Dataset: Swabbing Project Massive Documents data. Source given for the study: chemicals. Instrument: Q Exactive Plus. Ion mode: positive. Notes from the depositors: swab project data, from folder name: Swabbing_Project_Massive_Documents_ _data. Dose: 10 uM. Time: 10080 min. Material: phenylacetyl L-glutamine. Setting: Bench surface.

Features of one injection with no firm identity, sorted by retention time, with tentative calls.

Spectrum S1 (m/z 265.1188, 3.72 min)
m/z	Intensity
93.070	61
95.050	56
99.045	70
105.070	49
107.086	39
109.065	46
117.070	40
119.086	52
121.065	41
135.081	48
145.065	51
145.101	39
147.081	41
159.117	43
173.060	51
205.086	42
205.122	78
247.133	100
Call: Composition C13H17N2O4+; not identified further. Class: Carboxylic acids and derivatives. A better scan would help confirm this. Confidence 0.98.
Fragment ions: 93.070 C7H9+; 95.050 C6H7O+; 99.045 C5H7O2+; 105.070 C8H9+; 107.086 C8H11+; 109.065 C7H9O+; 117.070 C9H9+; 119.086 C9H11+; 121.065 C8H9O+; 135.081 C9H11O+; 145.065 C10H9O+; 145.101 C11H13+; 147.081 C10H11O+; 159.117 C12H15+; 173.060 C11H9O2+ (C2H8N2O2 lost); 205.086 C12H13O3+ (CH4N2O lost)

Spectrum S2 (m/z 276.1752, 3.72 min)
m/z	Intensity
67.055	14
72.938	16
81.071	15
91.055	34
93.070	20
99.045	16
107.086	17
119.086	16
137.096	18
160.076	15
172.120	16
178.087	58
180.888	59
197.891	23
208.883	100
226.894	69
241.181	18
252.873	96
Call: Small ions: 119.086 C9H11+, 93.070 C7H9+, 91.055 C7H7+, 81.071 C6H9+, 67.055 C5H7+. No formula scored well. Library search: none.

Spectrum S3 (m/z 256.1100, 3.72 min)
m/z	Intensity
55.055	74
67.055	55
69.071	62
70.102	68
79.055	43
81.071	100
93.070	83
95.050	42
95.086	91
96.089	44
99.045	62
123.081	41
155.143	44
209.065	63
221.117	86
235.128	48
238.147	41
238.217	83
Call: Small ions: 95.086 C7H11+, 95.050 C6H7O+, 93.070 C7H9+, 81.071 C6H9+, 79.055 C6H7+, 69.071 C5H9+, 67.055 C5H7+, 55.055 C4H7+. No formula scored well. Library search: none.

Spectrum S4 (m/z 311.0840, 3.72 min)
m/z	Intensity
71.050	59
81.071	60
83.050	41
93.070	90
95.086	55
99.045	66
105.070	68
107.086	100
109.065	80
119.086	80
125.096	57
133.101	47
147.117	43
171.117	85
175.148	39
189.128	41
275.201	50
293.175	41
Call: Likely Sulfadimethoxine, COc1cc(NS(=O)(=O)c2ccc(N)cc2)nc(OC)n1 or a close isomer (C12H14N4O4S, [M+H]+). Class: Benzene and substituted derivatives. A better scan would help confirm this. Confidence 0.84.
Fragment ions: 71.050 C4H7O+; 81.071 C6H9+; 83.050 C5H7O+; 93.070 C7H9+; 95.086 C7H11+; 99.045 C5H7O2+; 105.070 C8H9+; 107.086 C8H11+; 109.065 C7H9O+; 119.086 C9H11+; 125.096 C8H13O+; 133.101 C10H13+
Possible structures for C12H14N4O4S [M+H]+ (probability): Sulfadimethoxine, COc1cc(NS(=O)(=O)c2ccc(N)cc2)nc(OC)n1, p=35%; Sulfadoxine, COc1ncnc(NS(=O)(=O)c2ccc(N)cc2)c1OC, p=7%; sulphamoprine, COc1cc(OC)nc(NS(=O)(=O)c2ccc(N)cc2)n1, p=5%; not listed, p=53%

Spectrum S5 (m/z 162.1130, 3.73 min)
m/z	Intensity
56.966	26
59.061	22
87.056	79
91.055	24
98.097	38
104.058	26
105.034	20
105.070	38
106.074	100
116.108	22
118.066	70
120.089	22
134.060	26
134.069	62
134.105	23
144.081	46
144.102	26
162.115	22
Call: Composition C7H16NO3+; not identified further. A better scan would help confirm this. Some main peaks are unassigned, so the spectrum may be mixed.

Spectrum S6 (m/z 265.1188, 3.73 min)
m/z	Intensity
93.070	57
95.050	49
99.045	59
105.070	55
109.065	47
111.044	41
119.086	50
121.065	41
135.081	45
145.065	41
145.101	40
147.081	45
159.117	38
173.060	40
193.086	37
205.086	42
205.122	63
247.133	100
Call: Composition C13H17N2O4+; not identified further. Class: Carboxylic acids and derivatives. A better scan would help confirm this. Confidence 0.98.
Fragment ions: 93.070 C7H9+; 95.050 C6H7O+; 99.045 C5H7O2+; 105.070 C8H9+; 109.065 C7H9O+; 111.044 C6H7O2+; 119.086 C9H11+; 121.065 C8H9O+; 135.081 C9H11O+; 145.065 C10H9O+; 145.101 C11H13+; 147.081 C10H11O+; 159.117 C12H15+; 173.060 C11H9O2+ (C2H8N2O2 lost); 193.086 C11H13O3+ (C2H4N2O lost); 205.086 C12H13O3+ (CH4N2O lost)

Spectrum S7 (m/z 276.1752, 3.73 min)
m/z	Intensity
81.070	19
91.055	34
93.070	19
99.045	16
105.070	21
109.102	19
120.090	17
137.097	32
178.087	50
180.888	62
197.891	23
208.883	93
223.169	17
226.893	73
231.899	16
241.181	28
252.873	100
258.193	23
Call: Small ions: 109.102 C8H13+, 105.070 C8H9+, 93.070 C7H9+, 91.055 C7H7+, 81.070 C6H9+. No formula scored well. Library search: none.

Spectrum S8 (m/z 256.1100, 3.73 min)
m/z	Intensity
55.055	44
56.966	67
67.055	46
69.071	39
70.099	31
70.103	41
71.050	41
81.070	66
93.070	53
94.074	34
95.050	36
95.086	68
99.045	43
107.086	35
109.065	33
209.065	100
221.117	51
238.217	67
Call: Best ion formula, uncertain: C13H19ClNO2+. This spectrum alone may not be enough to confirm it. Confidence 0.63.
Fragment ions: 55.055 C4H7+; 67.055 C5H7+; 69.071 C5H9+; 71.050 C4H7O+; 81.070 C6H9+; 93.070 C7H9+; 95.050 C6H7O+; 95.086 C7H11+; 99.045 C5H7O2+; 107.086 C8H11+; 109.065 C7H9O+

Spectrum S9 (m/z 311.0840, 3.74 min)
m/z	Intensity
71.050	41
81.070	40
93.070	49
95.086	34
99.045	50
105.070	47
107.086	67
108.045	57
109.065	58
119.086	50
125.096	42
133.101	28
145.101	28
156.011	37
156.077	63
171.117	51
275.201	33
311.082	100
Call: Likely Sulfadimethoxine, COc1cc(NS(=O)(=O)c2ccc(N)cc2)nc(OC)n1 or a close isomer (C12H14N4O4S, [M+H]+). A better scan would help confirm this. Confidence 0.76.
Fragment ions: 71.050 C4H7O+; 81.070 C6H9+; 93.070 C7H9+; 95.086 C7H11+; 99.045 C5H7O2+; 105.070 C8H9+; 107.086 C8H11+; 108.045 C6H6NO+; 109.065 C7H9O+; 119.086 C9H11+; 125.096 C8H13O+; 133.101 C10H13+; 156.011 C6H6NO2S+; 156.077 C6H10N3O2+; 311.082 C12H15N4O4S+ (precursor)
Possible structures for C12H14N4O4S [M+H]+ (probability): Sulfadimethoxine, COc1cc(NS(=O)(=O)c2ccc(N)cc2)nc(OC)n1, p=31%; Sulfadoxine, COc1ncnc(NS(=O)(=O)c2ccc(N)cc2)c1OC, p=6%; sulphamoprine, COc1cc(OC)nc(NS(=O)(=O)c2ccc(N)cc2)n1, p=5%; not listed, p=58%

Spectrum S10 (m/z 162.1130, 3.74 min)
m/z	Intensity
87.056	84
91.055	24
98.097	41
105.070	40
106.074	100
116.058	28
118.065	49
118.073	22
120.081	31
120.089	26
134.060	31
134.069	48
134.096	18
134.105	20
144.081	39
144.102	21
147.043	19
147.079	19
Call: Composition C7H16NO3+; not identified further. Some main peaks are unassigned, so the spectrum may be mixed.

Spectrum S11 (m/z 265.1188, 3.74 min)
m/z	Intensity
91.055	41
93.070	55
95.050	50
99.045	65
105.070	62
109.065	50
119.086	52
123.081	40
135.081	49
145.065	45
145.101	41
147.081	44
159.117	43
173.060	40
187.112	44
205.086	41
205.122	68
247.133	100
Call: Composition C13H17N2O4+; not identified further. Class: Carboxylic acids and derivatives. A better scan would help confirm this. Confidence 0.98.
Fragment ions: 91.055 C7H7+; 93.070 C7H9+; 95.050 C6H7O+; 99.045 C5H7O2+; 105.070 C8H9+; 109.065 C7H9O+; 119.086 C9H11+; 123.081 C8H11O+; 135.081 C9H11O+; 145.065 C10H9O+; 145.101 C11H13+; 147.081 C10H11O+; 159.117 C12H15+; 173.060 C11H9O2+ (C2H8N2O2 lost); 205.086 C12H13O3+ (CH4N2O lost)

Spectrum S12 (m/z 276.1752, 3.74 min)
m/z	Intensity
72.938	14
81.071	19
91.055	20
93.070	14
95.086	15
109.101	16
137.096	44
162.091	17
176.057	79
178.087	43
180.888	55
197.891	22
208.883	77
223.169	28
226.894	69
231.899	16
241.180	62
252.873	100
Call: Small ions: 109.101 C8H13+, 95.086 C7H11+, 93.070 C7H9+, 91.055 C7H7+, 81.071 C6H9+. No formula scored well. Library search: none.

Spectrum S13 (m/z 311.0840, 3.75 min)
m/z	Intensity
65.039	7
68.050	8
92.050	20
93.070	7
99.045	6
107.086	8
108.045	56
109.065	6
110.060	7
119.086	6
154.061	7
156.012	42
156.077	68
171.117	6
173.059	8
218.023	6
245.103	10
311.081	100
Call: Likely Sulfadimethoxine, COc1cc(NS(=O)(=O)c2ccc(N)cc2)nc(OC)n1 or a close isomer (C12H14N4O4S, [M+H]+). Confidence 0.77.
Fragment ions: 65.039 C5H5+; 68.050 C4H6N+; 92.050 C6H6N+; 93.070 C7H9+; 99.045 C5H7O2+; 107.086 C8H11+; 108.045 C6H6NO+; 109.065 C7H9O+; 110.060 C6H8NO+; 119.086 C9H11+; 154.061 C6H8N3O2+; 156.012 C6H6NO2S+; 156.077 C6H10N3O2+; 173.059 C9H7N3O+•; 218.023 C6H8N3O4S+ (C6H7N lost); 245.103 C12H13N4O2+ (H2O2S lost); 311.081 C12H15N4O4S+ (precursor)
Possible structures for C12H14N4O4S [M+H]+ (probability): Sulfadimethoxine, COc1cc(NS(=O)(=O)c2ccc(N)cc2)nc(OC)n1, p=37%; Sulfadoxine, COc1ncnc(NS(=O)(=O)c2ccc(N)cc2)c1OC, p=11%; sulphamoprine, COc1cc(OC)nc(NS(=O)(=O)c2ccc(N)cc2)n1, p=4%; not listed, p=48%

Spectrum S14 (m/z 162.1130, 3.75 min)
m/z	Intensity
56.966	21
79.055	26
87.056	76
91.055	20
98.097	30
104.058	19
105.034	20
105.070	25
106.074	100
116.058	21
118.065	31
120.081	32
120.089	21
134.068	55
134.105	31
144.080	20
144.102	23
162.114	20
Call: Composition C7H16NO3+; not identified further. Some main peaks are unassigned, so the spectrum may be mixed.

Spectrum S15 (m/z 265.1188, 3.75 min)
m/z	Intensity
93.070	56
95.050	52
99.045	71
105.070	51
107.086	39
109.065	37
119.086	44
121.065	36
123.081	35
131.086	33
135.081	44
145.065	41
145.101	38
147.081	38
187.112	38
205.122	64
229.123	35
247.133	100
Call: Composition C13H17N2O4+; not identified further. Class: Carboxylic acids and derivatives. A better scan would help confirm this. Confidence 0.98.
Fragment ions: 93.070 C7H9+; 95.050 C6H7O+; 99.045 C5H7O2+; 105.070 C8H9+; 107.086 C8H11+; 109.065 C7H9O+; 119.086 C9H11+; 121.065 C8H9O+; 123.081 C8H11O+; 131.086 C10H11+; 135.081 C9H11O+; 145.065 C10H9O+; 145.101 C11H13+; 147.081 C10H11O+

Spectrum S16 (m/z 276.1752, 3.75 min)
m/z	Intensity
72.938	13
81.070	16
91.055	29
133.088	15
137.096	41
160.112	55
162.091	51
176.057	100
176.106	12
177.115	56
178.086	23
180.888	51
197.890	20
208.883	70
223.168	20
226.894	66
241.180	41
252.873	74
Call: Small ions: 91.055 C7H7+, 81.070 C6H9+. No formula scored well. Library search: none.

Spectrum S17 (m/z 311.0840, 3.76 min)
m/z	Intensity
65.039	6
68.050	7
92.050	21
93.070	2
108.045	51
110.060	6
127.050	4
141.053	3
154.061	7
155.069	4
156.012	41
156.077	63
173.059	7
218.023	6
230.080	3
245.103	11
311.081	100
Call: Likely Sulfadimethoxine, COc1cc(NS(=O)(=O)c2ccc(N)cc2)nc(OC)n1 or a close isomer (C12H14N4O4S, [M+H]+). Confidence 0.78.
Fragment ions: 65.039 C5H5+; 68.050 C4H6N+; 92.050 C6H6N+; 108.045 C6H6NO+; 110.060 C6H8NO+; 127.050 C5H7N2O2+; 154.061 C6H8N3O2+; 156.012 C6H6NO2S+; 156.077 C6H10N3O2+; 173.059 C9H7N3O+•; 218.023 C6H8N3O4S+ (C6H7N lost); 245.103 C12H13N4O2+ (H2O2S lost); 311.081 C12H15N4O4S+ (precursor)
Possible structures for C12H14N4O4S [M+H]+ (probability): Sulfadimethoxine, COc1cc(NS(=O)(=O)c2ccc(N)cc2)nc(OC)n1, p=37%; Sulfadoxine, COc1ncnc(NS(=O)(=O)c2ccc(N)cc2)c1OC, p=11%; sulphamoprine, COc1cc(OC)nc(NS(=O)(=O)c2ccc(N)cc2)n1, p=4%; not listed, p=48%

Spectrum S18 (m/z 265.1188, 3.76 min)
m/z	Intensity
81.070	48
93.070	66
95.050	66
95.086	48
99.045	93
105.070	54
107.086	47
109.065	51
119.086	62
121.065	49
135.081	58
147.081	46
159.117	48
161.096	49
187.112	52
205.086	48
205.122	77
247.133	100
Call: Composition C13H17N2O4+; not identified further. Class: Carboxylic acids and derivatives. A better scan would help confirm this. Confidence 0.98.
Fragment ions: 81.070 C6H9+; 93.070 C7H9+; 95.050 C6H7O+; 95.086 C7H11+; 99.045 C5H7O2+; 105.070 C8H9+; 107.086 C8H11+; 109.065 C7H9O+; 119.086 C9H11+; 121.065 C8H9O+; 135.081 C9H11O+; 147.081 C10H11O+; 159.117 C12H15+; 161.096 C11H13O+; 205.086 C12H13O3+ (CH4N2O lost)

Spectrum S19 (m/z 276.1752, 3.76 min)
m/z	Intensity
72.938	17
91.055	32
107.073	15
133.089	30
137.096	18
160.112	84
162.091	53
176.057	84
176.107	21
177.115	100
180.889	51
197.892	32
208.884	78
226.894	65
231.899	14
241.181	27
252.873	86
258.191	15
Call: Small ions: 91.055 C7H7+. No formula scored well. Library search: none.

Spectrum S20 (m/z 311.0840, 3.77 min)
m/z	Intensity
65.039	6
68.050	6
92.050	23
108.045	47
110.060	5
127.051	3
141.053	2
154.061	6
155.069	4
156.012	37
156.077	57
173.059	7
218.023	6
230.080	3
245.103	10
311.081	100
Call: Likely Sulfadimethoxine, COc1cc(NS(=O)(=O)c2ccc(N)cc2)nc(OC)n1 or a close isomer (C12H14N4O4S, [M+H]+). Confidence 0.78.
Fragment ions: 65.039 C5H5+; 68.050 C4H6N+; 92.050 C6H6N+; 108.045 C6H6NO+; 110.060 C6H8NO+; 127.051 C5H7N2O2+; 154.061 C6H8N3O2+; 156.012 C6H6NO2S+; 156.077 C6H10N3O2+; 173.059 C9H7N3O+•; 218.023 C6H8N3O4S+ (C6H7N lost); 245.103 C12H13N4O2+ (H2O2S lost); 311.081 C12H15N4O4S+ (precursor)
Possible structures for C12H14N4O4S [M+H]+ (probability): Sulfadimethoxine, COc1cc(NS(=O)(=O)c2ccc(N)cc2)nc(OC)n1, p=37%; Sulfadoxine, COc1ncnc(NS(=O)(=O)c2ccc(N)cc2)c1OC, p=11%; sulphamoprine, COc1cc(OC)nc(NS(=O)(=O)c2ccc(N)cc2)n1, p=4%; not listed, p=48%

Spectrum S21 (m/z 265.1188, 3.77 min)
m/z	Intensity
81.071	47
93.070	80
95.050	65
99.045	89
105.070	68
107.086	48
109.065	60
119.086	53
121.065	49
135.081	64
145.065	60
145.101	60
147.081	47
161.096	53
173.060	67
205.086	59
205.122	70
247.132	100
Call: Composition C13H17N2O4+; not identified further. A better scan would help confirm this. Confidence 0.98.
Fragment ions: 81.071 C6H9+; 93.070 C7H9+; 95.050 C6H7O+; 99.045 C5H7O2+; 105.070 C8H9+; 107.086 C8H11+; 109.065 C7H9O+; 119.086 C9H11+; 121.065 C8H9O+; 135.081 C9H11O+; 145.065 C10H9O+; 145.101 C11H13+; 147.081 C10H11O+; 161.096 C11H13O+; 173.060 C11H9O2+ (C2H8N2O2 lost); 205.086 C12H13O3+ (CH4N2O lost)

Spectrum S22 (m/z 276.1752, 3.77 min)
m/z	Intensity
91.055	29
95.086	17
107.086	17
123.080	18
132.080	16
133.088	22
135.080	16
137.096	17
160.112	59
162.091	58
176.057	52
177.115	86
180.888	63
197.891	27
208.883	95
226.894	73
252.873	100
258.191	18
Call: Small ions: 95.086 C7H11+, 91.055 C7H7+. No formula scored well. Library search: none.

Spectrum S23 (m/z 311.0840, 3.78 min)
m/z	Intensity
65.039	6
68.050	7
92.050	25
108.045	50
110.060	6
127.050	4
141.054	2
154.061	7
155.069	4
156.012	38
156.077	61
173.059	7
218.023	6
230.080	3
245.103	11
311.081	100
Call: Likely Sulfadimethoxine, COc1cc(NS(=O)(=O)c2ccc(N)cc2)nc(OC)n1 (C12H14N4O4S, [M+H]+). Class: Benzene and substituted derivatives. Confidence 0.78.
Fragment ions: 65.039 C5H5+; 68.050 C4H6N+; 92.050 C6H6N+; 108.045 C6H6NO+; 110.060 C6H8NO+; 127.050 C5H7N2O2+; 154.061 C6H8N3O2+; 156.012 C6H6NO2S+; 156.077 C6H10N3O2+; 173.059 C9H7N3O+•; 218.023 C6H8N3O4S+ (C6H7N lost); 245.103 C12H13N4O2+ (H2O2S lost); 311.081 C12H15N4O4S+ (precursor)
Possible structures for C12H14N4O4S [M+H]+ (probability): Sulfadimethoxine, COc1cc(NS(=O)(=O)c2ccc(N)cc2)nc(OC)n1, p=78%; sulphamoprine, COc1cc(OC)nc(NS(=O)(=O)c2ccc(N)cc2)n1, p=9%; Sulfadoxine, COc1ncnc(NS(=O)(=O)c2ccc(N)cc2)c1OC, p=5%; not listed, p=8%

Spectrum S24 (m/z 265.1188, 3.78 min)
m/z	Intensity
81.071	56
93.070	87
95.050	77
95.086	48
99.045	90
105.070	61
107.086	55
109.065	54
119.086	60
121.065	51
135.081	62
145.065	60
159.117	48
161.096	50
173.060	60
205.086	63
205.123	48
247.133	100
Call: Composition C13H17N2O4+; not identified further. Class: Carboxylic acids and derivatives. A better scan would help confirm this. Confidence 0.98.
Fragment ions: 81.071 C6H9+; 93.070 C7H9+; 95.050 C6H7O+; 95.086 C7H11+; 99.045 C5H7O2+; 105.070 C8H9+; 107.086 C8H11+; 109.065 C7H9O+; 119.086 C9H11+; 121.065 C8H9O+; 135.081 C9H11O+; 145.065 C10H9O+; 159.117 C12H15+; 161.096 C11H13O+; 173.060 C11H9O2+ (C2H8N2O2 lost); 205.086 C12H13O3+ (CH4N2O lost)

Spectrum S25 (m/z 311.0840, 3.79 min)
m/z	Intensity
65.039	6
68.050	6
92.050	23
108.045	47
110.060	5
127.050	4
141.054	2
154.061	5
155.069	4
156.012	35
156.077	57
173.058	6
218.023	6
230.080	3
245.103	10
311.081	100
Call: Likely Sulfadimethoxine, COc1cc(NS(=O)(=O)c2ccc(N)cc2)nc(OC)n1 (C12H14N4O4S, [M+H]+). Class: Benzene and substituted derivatives. Confidence 0.79.
Fragment ions: 65.039 C5H5+; 68.050 C4H6N+; 92.050 C6H6N+; 108.045 C6H6NO+; 110.060 C6H8NO+; 127.050 C5H7N2O2+; 154.061 C6H8N3O2+; 156.012 C6H6NO2S+; 156.077 C6H10N3O2+; 173.058 C9H7N3O+•; 218.023 C6H8N3O4S+ (C6H7N lost); 245.103 C12H13N4O2+ (H2O2S lost); 311.081 C12H15N4O4S+ (precursor)
Possible structures for C12H14N4O4S [M+H]+ (probability): Sulfadimethoxine, COc1cc(NS(=O)(=O)c2ccc(N)cc2)nc(OC)n1, p=79%; sulphamoprine, COc1cc(OC)nc(NS(=O)(=O)c2ccc(N)cc2)n1, p=9%; Sulfadoxine, COc1ncnc(NS(=O)(=O)c2ccc(N)cc2)c1OC, p=5%; not listed, p=7%
